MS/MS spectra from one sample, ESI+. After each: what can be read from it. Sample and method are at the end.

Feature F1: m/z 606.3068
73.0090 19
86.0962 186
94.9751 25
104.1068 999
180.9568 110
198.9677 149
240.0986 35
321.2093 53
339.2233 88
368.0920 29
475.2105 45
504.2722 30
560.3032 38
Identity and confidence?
Small ions: 104.1068 C5H14NO+, 86.0962 C5H12N+. Formula: undetermined. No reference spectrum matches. RT 377 s.

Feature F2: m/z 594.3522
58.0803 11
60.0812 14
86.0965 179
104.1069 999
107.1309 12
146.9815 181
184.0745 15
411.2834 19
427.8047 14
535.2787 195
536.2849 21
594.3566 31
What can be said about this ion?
Tentatively the lipid LPC 22:4 (C30H54NO7P, [M+Na]+). RT 390 s.
Fragment ions: 594.3566 = C30H54NNaO7P+ precursor; 535.2787 = C27H45NaO7P+ (loss of C3H9N); 146.9815 = C2H5NaO4P+; 104.1069 = C5H14NO+; 86.0965 = C5H12N+

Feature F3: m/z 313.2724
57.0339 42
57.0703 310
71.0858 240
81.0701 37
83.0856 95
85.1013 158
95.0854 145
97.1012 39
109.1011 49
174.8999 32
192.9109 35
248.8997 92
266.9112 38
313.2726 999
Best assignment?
Likely the lipid MG 16:0 (C19H38O4, [M+H-H2O]+). RT 385 s.
Fragment ions: 313.2726 = C19H37O3+ precursor; 109.1011 = C8H13+; 97.1012 = C7H13+; 95.0854 = C7H11+; 85.1013 = C6H13+; 83.0856 = C6H11+; 81.0701 = C6H9+; 71.0858 = C5H11+; 57.0703 = C4H9+; 57.0339 = C3H5O+

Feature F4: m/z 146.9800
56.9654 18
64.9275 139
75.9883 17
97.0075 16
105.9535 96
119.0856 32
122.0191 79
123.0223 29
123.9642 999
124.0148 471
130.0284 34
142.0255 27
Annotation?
Likely inorganic or metal-containing ion. This scan alone may not settle the call. RT 388 s.

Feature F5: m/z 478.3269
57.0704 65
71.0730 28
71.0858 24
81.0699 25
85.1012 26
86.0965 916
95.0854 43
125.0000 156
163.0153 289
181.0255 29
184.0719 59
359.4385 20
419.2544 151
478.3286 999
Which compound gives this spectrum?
Likely the lipid LPC 16:0 (C24H50NO7P, [M+H-H2O]+). RT 373 s.
Fragment ions: 478.3286 = C24H49NO6P+ precursor; 419.2544 = C21H40O6P+ (loss of C3H9N); 163.0153 = C5H8O4P+; 125.0000 = C2H6O4P+; 95.0854 = C7H11+; 86.0965 = C5H12N+; 57.0704 = C4H9+

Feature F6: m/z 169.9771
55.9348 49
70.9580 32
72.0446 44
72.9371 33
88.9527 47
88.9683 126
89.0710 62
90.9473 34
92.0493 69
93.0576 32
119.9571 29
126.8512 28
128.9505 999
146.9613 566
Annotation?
Likely inorganic or metal-containing ion. RT 389 s.

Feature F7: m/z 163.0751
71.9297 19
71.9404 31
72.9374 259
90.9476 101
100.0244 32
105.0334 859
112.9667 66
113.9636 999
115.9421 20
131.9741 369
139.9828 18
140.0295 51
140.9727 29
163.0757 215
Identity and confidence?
Composition C10H11O2+; not identified further. Much of the strong signal is not assigned to this ion. RT 393 s.

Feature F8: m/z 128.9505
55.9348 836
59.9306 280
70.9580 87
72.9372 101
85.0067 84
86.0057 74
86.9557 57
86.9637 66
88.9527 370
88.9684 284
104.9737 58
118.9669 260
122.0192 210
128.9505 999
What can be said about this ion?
Likely inorganic or metal-containing ion. RT 376 s.

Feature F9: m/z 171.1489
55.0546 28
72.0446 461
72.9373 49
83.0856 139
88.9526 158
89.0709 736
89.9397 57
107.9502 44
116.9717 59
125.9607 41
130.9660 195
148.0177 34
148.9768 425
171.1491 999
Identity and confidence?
[M+H]+ of C9H18N2O; best candidate, uncertain: 3-Cyclohexyl-1,1-dimethylurea, CN(C)C(=O)NC1CCCCC1. RT 372 s.
Fragment ions: 171.1491 = C9H19N2O+ precursor; 89.0709 = C3H9N2O+ (loss of C6H10); 83.0856 = C6H11+ (loss of C3H8N2O); 72.0446 = C3H6NO+ (loss of C6H13N)
Possible structures for C9H18N2O [M+H]+ (probability): 3-Cyclohexyl-1,1-dimethylurea, CN(C)C(=O)NC1CCCCC1, p=59%; none of these, p=41%

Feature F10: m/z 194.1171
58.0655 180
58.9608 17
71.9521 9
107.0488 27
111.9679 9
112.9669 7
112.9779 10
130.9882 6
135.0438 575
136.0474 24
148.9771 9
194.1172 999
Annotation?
[M]+ of C11H16NO2; best candidate, uncertain: (4-carboxyphenyl)methyl-trimethylazanium, C[N+](C)(C)Cc1ccc(C(=O)O)cc1. RT 379 s.
Fragment ions: 194.1172 = C11H16NO2+ precursor; 135.0438 = C8H7O2+ (loss of C3H9N); 107.0488 = C7H7O+ (loss of C4H9NO); 58.0655 = C3H8N+
Possible structures for C11H16NO2 [M]+ (probability): (4-carboxyphenyl)methyl-trimethylazanium, C[N+](C)(C)Cc1ccc(C(=O)O)cc1, p=58%; (3-carboxyphenyl)methyl-trimethylazanium, C[N+](C)(C)Cc1cccc(C(=O)O)c1, p=6%; none of these, p=36%

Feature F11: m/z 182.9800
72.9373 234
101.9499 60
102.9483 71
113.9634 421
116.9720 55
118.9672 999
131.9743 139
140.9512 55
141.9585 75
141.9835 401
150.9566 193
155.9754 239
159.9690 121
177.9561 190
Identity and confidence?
Likely inorganic or metal-containing ion. RT 392 s.

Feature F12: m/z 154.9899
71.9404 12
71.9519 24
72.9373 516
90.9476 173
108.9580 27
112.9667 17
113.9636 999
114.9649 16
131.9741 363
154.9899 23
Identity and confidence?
Likely inorganic or metal-containing ion. RT 376 s.

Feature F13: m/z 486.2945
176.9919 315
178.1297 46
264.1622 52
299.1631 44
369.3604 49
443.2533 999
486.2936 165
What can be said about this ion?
Tentatively the lipid LPE O-18:2 (C23H46NO6P, [M+Na]+). RT 390 s.
Fragment ions: 486.2936 = C23H46NNaO6P+ precursor; 443.2533 = C21H41NaO6P+ (loss of C2H5N); 176.9919 = C3H7NaO5P+

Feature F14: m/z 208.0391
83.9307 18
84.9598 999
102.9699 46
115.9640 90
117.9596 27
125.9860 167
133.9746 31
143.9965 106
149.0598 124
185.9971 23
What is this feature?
Probably not a sample metabolite as such: calcium adduct ion, CaC7H10N3O2+. RT 392 s.

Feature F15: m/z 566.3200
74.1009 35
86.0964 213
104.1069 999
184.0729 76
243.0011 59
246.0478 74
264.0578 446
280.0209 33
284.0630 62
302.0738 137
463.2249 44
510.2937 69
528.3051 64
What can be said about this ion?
Small ions: 104.1069 C5H14NO+, 86.0964 C5H12N+. Ranked ion formulas (unconfirmed): C25H49N3O9P+ (score 0.08, explains 91%). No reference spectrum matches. RT 383 s.

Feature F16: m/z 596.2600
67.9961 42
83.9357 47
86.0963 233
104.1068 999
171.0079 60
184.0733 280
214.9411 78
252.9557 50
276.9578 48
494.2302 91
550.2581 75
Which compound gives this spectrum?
Small ions: 104.1068 C5H14NO+, 86.0963 C5H12N+. Formula: undetermined. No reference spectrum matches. RT 374 s.

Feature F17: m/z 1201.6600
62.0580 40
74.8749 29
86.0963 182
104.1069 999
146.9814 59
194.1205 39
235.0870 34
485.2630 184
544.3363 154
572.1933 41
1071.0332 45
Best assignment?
Tentatively the lipid PE 24:3;O (C29H52NO9P, [2M+Na]+). Another ion of the same compound would help confirm this. RT 384 s.
Fragment ions: 146.9814 = C2H5NaO4P+; 104.1069 = C5H14NO+; 86.0963 = C5H12N+

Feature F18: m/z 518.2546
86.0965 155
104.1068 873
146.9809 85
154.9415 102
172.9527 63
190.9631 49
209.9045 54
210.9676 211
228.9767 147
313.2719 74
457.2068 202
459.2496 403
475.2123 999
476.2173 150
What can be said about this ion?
Small ions: 104.1068 C5H14NO+, 86.0965 C5H12N+. Formula: undetermined. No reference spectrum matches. RT 381 s.

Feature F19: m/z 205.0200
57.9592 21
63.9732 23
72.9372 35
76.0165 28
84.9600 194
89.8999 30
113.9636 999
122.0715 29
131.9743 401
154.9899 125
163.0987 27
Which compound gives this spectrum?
Likely inorganic or metal-containing ion. RT 393 s.

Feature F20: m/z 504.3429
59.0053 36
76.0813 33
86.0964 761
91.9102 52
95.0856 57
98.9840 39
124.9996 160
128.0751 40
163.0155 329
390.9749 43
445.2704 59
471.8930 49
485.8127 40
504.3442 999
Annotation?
Composition C26H51NO6P+; not identified further. RT 384 s.
Fragment ions: 504.3442 = C26H51NO6P+ precursor; 445.2704 = C23H42O6P+ (loss of C3H9N); 163.0155 = C5H8O4P+; 124.9996 = C2H6O4P+; 98.9840 = H4O4P+; 95.0856 = C7H11+; 86.0964 = C5H12N+

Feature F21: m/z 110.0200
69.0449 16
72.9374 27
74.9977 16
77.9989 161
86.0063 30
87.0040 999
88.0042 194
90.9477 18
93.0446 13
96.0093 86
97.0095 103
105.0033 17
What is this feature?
Probably not a sample metabolite as such: magnesium adduct ion, MgC2H4N3O+. This scan alone may not settle the call. RT 393 s.

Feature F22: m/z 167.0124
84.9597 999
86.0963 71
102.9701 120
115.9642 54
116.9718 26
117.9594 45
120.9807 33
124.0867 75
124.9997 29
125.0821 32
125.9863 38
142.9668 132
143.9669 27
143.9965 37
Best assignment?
Likely inorganic or metal-containing ion. RT 382 s.

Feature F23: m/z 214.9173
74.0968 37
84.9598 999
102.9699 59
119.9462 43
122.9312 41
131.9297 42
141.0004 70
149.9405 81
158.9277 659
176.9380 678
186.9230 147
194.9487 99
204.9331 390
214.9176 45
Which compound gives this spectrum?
Likely inorganic or metal-containing ion. RT 376 s.

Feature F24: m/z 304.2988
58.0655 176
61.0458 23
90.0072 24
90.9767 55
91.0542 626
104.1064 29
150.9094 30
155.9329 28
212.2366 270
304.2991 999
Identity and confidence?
Likely Benzododecinium, CCCCCCCCCCCC[N+](C)(C)Cc1ccccc1 or a close isomer (C21H38N, [M]+). RT 377 s.
Fragment ions: 304.2991 = C21H38N+ precursor; 212.2366 = C14H30N+ (loss of C7H8); 91.0542 = C7H7+; 58.0655 = C3H8N+
Possible structures for C21H38N [M]+ (probability): Benzododecinium, CCCCCCCCCCCC[N+](C)(C)Cc1ccccc1, p=75%; none of these, p=25%

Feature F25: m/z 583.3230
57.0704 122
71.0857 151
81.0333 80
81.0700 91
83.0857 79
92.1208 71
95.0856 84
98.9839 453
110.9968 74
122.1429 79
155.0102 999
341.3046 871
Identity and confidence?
Likely the lipid LPI 18:0 (C27H53O12P, [M+H-H2O]+). RT 396 s.
Fragment ions: 341.3046 = C21H41O3+; 155.0102 = C3H8O5P+; 98.9839 = H4O4P+; 95.0856 = C7H11+; 83.0857 = C6H11+; 81.0700 = C6H9+; 81.0333 = C5H5O+; 71.0857 = C5H11+; 57.0704 = C4H9+

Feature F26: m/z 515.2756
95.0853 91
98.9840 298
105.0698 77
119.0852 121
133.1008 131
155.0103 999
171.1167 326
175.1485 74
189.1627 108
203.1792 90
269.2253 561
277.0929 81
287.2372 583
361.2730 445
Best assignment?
Ion formula probably C26H44O8P+. RT 371 s.
Fragment ions: 361.2730 = C23H37O3+; 287.2372 = C20H31O+; 269.2253 = C20H29+; 203.1792 = C15H23+; 189.1627 = C14H21+; 175.1485 = C13H19+; 171.1167 = C13H15+; 155.0103 = C3H8O5P+; 133.1008 = C10H13+; 119.0852 = C9H11+; 105.0698 = C8H9+; 98.9840 = H4O4P+; 95.0853 = C7H11+

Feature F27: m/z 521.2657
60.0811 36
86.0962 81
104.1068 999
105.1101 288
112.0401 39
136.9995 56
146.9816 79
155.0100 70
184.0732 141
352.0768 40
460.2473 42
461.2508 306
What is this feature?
Small ions: 104.1068 C5H14NO+, 86.0962 C5H12N+. Formula: undetermined. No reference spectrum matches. RT 372 s.

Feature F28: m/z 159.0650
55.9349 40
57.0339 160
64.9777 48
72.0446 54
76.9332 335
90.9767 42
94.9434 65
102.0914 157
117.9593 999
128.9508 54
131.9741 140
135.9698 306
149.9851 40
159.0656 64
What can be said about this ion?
Ion formula probably C7H11O4+. This scan alone may not settle the call. Much of the strong signal is not assigned to this ion. RT 385 s.

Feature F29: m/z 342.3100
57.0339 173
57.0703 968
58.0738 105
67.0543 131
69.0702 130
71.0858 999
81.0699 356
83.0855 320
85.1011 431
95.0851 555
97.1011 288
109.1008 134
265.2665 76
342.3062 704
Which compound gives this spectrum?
Small ions: 109.1008 C8H13+, 97.1011 C7H13+, 95.0851 C7H11+, 85.1011 C6H13+, 83.0855 C6H11+, 81.0699 C6H9+, 71.0858 C5H11+, 69.0702 C5H9+, 67.0543 C5H7+, 57.0703 C4H9+, 57.0339 C3H5O+. Ranked ion formulas (unconfirmed): C19H40N3O2+ (score 0.20, explains 85%). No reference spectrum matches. RT 397 s.

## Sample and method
Organism: Mus musculus
Mass spectrometer: Q Exactive
Study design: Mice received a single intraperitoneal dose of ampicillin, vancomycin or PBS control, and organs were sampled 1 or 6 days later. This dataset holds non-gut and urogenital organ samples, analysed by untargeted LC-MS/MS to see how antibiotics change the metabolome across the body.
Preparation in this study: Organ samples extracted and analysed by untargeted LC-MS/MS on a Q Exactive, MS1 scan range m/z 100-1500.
Sex: female
Material: brain
Data set: ABX 3D Mouse Plates 22-28
Tags: 3DMouse
